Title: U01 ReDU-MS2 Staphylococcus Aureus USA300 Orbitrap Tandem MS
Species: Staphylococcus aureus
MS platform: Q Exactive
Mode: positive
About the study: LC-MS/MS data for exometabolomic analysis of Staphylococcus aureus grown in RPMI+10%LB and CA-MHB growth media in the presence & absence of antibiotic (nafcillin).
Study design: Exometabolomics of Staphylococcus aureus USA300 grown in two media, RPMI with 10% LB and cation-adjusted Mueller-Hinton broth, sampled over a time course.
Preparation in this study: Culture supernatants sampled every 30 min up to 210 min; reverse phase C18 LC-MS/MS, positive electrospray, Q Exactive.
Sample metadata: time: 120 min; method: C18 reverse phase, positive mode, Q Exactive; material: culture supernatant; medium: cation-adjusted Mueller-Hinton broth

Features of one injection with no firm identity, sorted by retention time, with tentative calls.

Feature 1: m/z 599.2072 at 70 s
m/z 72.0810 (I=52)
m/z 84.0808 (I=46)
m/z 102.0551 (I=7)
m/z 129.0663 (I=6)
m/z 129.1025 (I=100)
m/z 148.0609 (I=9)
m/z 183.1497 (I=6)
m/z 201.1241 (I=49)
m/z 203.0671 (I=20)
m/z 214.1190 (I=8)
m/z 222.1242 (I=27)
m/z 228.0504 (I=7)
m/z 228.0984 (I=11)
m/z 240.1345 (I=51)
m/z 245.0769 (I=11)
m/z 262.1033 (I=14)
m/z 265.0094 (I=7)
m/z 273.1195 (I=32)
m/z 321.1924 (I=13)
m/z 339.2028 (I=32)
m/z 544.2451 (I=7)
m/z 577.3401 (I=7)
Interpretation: By mass alone: 148.0609 C5H10NO4+, 129.1025 C6H13N2O+, 129.0663 C5H9N2O2+, 102.0551 C4H8NO2+, 84.0808 C5H10N+, 72.0810 C4H10N+. Often a marker: 84.0808 (lysine or pipecolate immonium); isomers are possible.

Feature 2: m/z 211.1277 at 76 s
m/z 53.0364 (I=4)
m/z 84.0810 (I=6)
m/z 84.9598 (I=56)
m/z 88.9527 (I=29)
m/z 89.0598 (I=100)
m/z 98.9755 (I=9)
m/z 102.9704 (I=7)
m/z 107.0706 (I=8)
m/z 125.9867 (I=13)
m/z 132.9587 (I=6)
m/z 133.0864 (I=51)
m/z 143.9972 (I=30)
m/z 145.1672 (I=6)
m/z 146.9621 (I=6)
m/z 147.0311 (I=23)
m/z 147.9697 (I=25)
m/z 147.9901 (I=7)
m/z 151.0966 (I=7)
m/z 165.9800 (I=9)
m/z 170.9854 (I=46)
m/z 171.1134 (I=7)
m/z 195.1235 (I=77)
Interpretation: By mass alone: 151.0966 C6H15O4+, 133.0864 C6H13O3+, 107.0706 C4H11O3+, 89.0598 C4H9O2+, 84.0810 C5H10N+. Often a marker: 133.0864 (polyethylene glycol unit), 89.0598 (polyethylene glycol unit); isomers are possible.

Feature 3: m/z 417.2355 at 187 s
m/z 70.0654 (I=34) C4H8N+
m/z 70.9041 (I=3)
m/z 72.0812 (I=6) C4H10N+
m/z 84.0445 (I=7) C4H6NO+
m/z 84.0810 (I=7) C5H10N+
m/z 86.0966 (I=100) C5H12N+
m/z 87.1000 (I=4)
m/z 102.0551 (I=5) C4H8NO2+
m/z 110.0714 (I=10) C5H8N3+
m/z 113.0686 (I=4)
m/z 127.0873 (I=5) C6H11N2O+
m/z 129.1026 (I=8) C6H13N2O+
m/z 141.0661 (I=7) C6H9N2O2+
m/z 148.0607 (I=19) C5H10NO4+
m/z 159.0765 (I=9) C6H11N2O3+
m/z 187.0720 (I=19) C7H11N2O4+
m/z 304.2789 (I=4)
m/z 372.8669 (I=5)
m/z 409.9920 (I=4)
m/z 412.8701 (I=5)
Interpretation: Ion C18H33N4O7+, likely [M+H]+ of C18H32N4O7; structure open.

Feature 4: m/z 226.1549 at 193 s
m/z 84.9597 (I=11)
m/z 86.0965 (I=29) C5H12N+ (loss of C6H8N2O2)
m/z 112.1124 (I=3)
m/z 114.0917 (I=3)
m/z 114.9566 (I=3)
m/z 125.9864 (I=3)
m/z 128.9510 (I=7)
m/z 135.9458 (I=2)
m/z 140.1074 (I=21) C8H14NO+ (loss of C3H6N2O)
m/z 143.9973 (I=3)
m/z 144.9923 (I=2)
m/z 146.9617 (I=3)
m/z 157.1337 (I=8) C8H17N2O+ (loss of C3H3NO)
m/z 161.9697 (I=2)
m/z 162.0072 (I=7)
m/z 163.0026 (I=10)
m/z 163.9403 (I=18)
m/z 181.9512 (I=9)
m/z 185.1289 (I=100) C9H17N2O2+ (loss of C2H3N)
m/z 186.1324 (I=10)
m/z 186.9568 (I=8)
m/z 186.9811 (I=2)
Interpretation: Ion formula probably C11H20N3O2+.

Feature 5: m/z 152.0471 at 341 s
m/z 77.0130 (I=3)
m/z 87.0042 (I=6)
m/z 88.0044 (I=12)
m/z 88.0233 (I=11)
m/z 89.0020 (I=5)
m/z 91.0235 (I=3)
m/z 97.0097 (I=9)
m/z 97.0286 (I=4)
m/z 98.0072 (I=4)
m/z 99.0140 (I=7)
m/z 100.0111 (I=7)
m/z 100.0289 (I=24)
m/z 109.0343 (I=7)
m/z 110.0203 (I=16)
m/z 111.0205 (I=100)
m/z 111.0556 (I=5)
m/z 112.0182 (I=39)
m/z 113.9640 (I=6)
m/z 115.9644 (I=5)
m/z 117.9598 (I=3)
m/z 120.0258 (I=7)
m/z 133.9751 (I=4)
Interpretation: Tentative formulas, best first: C9H7NNa+, score 0.10.

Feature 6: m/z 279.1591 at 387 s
m/z 57.0703 (I=17) C4H9+
m/z 61.9198 (I=2)
m/z 143.0040 (I=2)
m/z 149.0235 (I=100) C8H5O3+ (loss of C8H18O)
m/z 150.0270 (I=11)
m/z 190.0502 (I=4)
m/z 198.9138 (I=2)
m/z 255.8766 (I=3)
Interpretation: [M+H]+ of C16H22O4; a weak lead is Dibutyl phthalate, CCCCOC(=O)c1ccccc1C(=O)OCCCC or something close to it. Class: Benzene and substituted derivatives.
Chance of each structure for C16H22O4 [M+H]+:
- Dibutyl phthalate, CCCCOC(=O)c1ccccc1C(=O)OCCCC 55%
- Diisobutyl phthalate, CC(C)COC(=O)c1ccccc1C(=O)OCC(C)C 11%
- other 34%

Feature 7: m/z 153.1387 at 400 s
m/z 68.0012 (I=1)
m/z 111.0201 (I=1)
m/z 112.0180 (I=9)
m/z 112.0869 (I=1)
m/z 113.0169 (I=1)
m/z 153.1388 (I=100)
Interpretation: Ion formula probably C9H17N2+.

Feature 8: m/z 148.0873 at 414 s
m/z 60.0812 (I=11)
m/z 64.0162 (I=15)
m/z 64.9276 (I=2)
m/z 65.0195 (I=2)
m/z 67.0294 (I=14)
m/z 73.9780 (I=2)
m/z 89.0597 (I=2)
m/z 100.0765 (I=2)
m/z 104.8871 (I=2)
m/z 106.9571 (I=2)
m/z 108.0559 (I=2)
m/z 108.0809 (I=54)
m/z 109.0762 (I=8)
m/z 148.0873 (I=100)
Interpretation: Tentative formulas, best first: C8H10N3+, score 0.88. If right, neutral C8H9N3, [M+H]+. Assuming C8H10N3+: peaks explained: 109.0762 C6H9N2+, 108.0809 C7H10N+, 108.0559 C5H6N3+, 67.0294 C3H3N2+.

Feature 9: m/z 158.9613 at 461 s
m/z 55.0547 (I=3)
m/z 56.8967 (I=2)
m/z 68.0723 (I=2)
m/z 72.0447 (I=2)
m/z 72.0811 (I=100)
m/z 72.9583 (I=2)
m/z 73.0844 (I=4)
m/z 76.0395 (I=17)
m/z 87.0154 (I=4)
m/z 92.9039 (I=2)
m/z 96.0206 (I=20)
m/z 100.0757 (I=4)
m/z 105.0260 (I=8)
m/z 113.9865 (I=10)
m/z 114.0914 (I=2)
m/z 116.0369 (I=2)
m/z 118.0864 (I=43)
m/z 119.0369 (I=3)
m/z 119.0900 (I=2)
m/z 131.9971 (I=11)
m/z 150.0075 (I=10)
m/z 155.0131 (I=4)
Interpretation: Unknown.

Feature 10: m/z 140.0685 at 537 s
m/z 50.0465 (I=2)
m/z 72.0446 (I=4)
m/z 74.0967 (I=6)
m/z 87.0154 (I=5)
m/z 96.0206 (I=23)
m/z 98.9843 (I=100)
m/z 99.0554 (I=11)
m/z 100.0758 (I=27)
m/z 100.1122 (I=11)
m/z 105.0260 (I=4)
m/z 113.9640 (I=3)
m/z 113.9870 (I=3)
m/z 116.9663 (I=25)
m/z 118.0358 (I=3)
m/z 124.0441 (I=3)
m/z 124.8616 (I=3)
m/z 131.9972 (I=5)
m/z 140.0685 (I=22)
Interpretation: By mass alone: 100.0758 C5H10NO+, 99.0554 C4H7N2O+.
